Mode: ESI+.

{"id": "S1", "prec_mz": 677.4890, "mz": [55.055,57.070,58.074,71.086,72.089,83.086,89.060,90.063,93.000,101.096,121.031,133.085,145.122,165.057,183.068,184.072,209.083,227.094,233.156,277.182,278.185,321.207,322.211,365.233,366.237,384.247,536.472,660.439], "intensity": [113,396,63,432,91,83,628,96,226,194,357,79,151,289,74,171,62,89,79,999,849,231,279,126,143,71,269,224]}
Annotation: Mass differences fit C2H8NO4P to 536.472. Ion formula probably C36H71NO8P+. The selected precursor is its M+1 isotope peak. RT 19.0 min.

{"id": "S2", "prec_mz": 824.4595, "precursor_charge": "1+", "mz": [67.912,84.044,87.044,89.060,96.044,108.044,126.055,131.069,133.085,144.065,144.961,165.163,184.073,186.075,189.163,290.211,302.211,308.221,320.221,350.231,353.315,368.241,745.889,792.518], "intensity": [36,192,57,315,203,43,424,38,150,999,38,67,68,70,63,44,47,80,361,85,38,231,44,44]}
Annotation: Small ions: 144.065 C6H10NO3+, 126.055 C6H8NO2+, 89.060 C4H9O2+. No confident formula. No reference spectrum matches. RT 18.3 min.

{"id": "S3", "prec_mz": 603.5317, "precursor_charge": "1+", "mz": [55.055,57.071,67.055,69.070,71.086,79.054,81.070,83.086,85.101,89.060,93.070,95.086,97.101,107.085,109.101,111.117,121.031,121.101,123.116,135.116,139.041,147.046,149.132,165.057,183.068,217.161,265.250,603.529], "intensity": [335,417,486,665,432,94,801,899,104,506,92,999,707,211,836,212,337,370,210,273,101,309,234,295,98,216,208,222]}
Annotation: Ion C39H71O4+, likely [M+H-H2O]+ of C39H72O5; structure open. RT 18.1 min.

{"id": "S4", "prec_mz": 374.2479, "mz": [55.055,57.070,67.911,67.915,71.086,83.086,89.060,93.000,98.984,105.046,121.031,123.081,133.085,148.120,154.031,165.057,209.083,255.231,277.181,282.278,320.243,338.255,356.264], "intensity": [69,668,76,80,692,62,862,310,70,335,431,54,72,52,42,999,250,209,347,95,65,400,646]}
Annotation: Small ions: 89.060 C4H9O2+, 71.086 C5H11+, 57.070 C4H9+. No confident formula. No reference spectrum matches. RT 18.8 min.

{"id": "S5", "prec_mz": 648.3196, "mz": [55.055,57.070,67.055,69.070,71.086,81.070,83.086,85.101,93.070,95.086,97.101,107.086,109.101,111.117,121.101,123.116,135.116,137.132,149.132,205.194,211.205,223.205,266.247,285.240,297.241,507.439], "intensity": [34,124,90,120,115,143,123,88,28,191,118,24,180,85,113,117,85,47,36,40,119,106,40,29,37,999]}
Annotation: Small ions: 109.101 C8H13+, 95.086 C7H11+, 81.070 C6H9+. No confident formula. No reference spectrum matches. RT 18.9 min.

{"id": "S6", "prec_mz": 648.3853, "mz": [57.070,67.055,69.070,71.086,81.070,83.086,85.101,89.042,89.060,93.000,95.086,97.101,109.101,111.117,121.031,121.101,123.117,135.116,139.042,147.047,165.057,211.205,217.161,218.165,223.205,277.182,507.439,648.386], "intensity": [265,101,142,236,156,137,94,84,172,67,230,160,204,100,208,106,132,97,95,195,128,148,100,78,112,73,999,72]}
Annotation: Small ions: 95.086 C7H11+, 71.086 C5H11+, 57.070 C4H9+. No confident formula. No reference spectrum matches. RT 17.6 min.

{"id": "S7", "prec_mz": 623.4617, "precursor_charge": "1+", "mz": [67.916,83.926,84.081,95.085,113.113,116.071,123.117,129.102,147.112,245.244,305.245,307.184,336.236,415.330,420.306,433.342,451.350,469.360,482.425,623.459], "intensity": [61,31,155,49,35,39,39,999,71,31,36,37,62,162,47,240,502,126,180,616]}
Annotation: Small ions: 147.112 C6H15N2O2+, 84.081 C5H10N+. No confident formula. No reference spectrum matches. RT 18.7 min.

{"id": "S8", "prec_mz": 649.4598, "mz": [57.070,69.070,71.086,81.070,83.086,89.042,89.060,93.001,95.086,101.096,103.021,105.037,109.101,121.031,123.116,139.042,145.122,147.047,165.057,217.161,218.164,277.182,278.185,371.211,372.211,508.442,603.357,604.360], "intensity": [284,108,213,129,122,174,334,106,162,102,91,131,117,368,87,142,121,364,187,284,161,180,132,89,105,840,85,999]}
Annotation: Mass differences fit C2H8NO4P to 508.442. The ion is C34H67NO8P+. The selected precursor is its M+1 isotope peak. RT 17.7 min.

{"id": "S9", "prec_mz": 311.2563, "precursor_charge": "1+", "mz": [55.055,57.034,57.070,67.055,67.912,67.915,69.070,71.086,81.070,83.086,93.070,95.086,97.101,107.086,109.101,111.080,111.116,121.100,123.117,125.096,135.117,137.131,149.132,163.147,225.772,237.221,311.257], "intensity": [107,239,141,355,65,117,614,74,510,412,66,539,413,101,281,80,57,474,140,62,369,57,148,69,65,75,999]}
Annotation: Tentatively the lipid MG 16:1 (C19H36O4, [M+H-H2O]+). RT 19.2 min.

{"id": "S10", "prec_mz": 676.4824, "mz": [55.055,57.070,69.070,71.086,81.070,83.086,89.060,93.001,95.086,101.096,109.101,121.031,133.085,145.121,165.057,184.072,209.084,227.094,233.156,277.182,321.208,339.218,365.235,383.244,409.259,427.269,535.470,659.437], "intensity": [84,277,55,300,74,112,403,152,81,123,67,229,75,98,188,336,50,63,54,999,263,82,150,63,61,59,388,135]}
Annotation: Small ions: 89.060 C4H9O2+, 71.086 C5H11+, 57.070 C4H9+. No confident formula. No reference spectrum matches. RT 19.1 min.

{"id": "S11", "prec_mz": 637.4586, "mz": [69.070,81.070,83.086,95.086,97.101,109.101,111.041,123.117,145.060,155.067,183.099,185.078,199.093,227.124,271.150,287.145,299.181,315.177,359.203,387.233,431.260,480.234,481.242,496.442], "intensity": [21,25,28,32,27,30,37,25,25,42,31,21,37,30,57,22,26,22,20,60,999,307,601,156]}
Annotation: Mass differences fit C2H8NO4P to 496.442. Ion formula probably C33H67NO8P+. The selected precursor is its M+1 isotope peak. RT 19.2 min.

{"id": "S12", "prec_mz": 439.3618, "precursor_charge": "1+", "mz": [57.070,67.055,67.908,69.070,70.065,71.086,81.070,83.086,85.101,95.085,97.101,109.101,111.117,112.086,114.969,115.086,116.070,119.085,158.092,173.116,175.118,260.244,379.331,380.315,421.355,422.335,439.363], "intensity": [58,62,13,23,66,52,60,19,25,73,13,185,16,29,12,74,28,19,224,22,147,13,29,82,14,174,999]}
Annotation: Probably FA 18:1 amide of arginine, C24H46N4O3, as [M+H]+. RT 19.3 min.

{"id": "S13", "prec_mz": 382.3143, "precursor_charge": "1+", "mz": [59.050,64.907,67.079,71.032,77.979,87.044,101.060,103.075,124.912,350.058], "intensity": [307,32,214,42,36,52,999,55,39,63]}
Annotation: Small ions: 103.075 C5H11O2+, 101.060 C5H9O2+, 59.050 C3H7O+. No confident formula. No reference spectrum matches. RT 19.0 min.

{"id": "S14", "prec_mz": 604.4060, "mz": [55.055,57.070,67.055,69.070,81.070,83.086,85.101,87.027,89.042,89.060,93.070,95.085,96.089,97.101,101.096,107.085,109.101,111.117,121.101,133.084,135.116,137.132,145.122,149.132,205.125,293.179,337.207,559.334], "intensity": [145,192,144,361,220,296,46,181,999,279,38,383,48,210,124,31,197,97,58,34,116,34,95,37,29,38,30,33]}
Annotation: Small ions: 95.085 C7H11+, 83.086 C6H11+, 69.070 C5H9+. No confident formula. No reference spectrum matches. RT 18.8 min.

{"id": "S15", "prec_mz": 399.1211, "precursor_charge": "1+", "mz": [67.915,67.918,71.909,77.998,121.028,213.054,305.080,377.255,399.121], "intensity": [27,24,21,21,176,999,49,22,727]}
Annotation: Ion C25H19O5+, likely [M+H]+ of C25H18O5; structure open. RT 18.1 min.
Chance of each structure for C25H18O5 [M+H]+: bis[4-(2-hydroxyphenoxy)phenyl]methanone, O=C(c1ccc(Oc2ccccc2O)cc1)c1ccc(Oc2ccccc2O)cc1 0.13; bis[4-(4-hydroxyphenoxy)phenyl]methanone, O=C(c1ccc(Oc2ccc(O)cc2)cc1)c1ccc(Oc2ccc(O)cc2)cc1 0.12; none of these 0.75

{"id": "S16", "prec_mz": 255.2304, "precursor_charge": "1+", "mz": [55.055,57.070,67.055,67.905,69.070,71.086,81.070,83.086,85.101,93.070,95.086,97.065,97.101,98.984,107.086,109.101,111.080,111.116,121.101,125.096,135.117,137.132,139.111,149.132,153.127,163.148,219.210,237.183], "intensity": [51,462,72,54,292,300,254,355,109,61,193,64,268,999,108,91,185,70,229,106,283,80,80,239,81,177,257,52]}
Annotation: Mass differences fit 2 H2O to 219.210. The ion is C16H31O2+. Class: Fatty Acyls. RT 19.3 min.

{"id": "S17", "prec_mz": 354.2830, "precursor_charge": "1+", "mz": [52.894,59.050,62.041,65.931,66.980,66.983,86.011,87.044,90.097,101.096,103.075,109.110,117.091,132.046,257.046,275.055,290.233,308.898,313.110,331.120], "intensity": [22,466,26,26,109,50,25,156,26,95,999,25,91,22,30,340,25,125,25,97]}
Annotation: Ion C17H40NO6+, likely [M+NH4]+ of C17H36O6; structure open. Class: Organooxygen compounds. This scan alone may not settle the call. RT 18.8 min.
Chance of each structure for C17H36O6 [M+NH4]+: CCCCOCCOCCOCOCCOCCOCCCC 0.38; none of these 0.62

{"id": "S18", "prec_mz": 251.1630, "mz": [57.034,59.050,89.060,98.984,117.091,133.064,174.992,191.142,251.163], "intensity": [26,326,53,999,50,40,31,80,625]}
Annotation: Ion formula probably C15H23O3+. Some main peaks are unassigned, so the spectrum may be mixed. RT 19.1 min.

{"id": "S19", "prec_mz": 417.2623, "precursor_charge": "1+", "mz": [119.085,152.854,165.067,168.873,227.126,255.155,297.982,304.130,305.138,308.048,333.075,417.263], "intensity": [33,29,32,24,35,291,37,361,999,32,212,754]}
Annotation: Tentative formulas, best first: C25H37O5+ 0.23. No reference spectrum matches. RT 18.3 min.

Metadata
Organism: Roseibacterium elongatum
Instrument: Q Exactive Plus
Preparation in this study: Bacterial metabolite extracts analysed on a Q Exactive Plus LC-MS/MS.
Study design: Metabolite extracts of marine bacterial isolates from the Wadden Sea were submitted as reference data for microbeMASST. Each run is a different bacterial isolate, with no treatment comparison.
Material: bacterial metabolite extract
Setting: Wadden Sea isolate
Title: microbeMASST submission MPI Bremen
Accession: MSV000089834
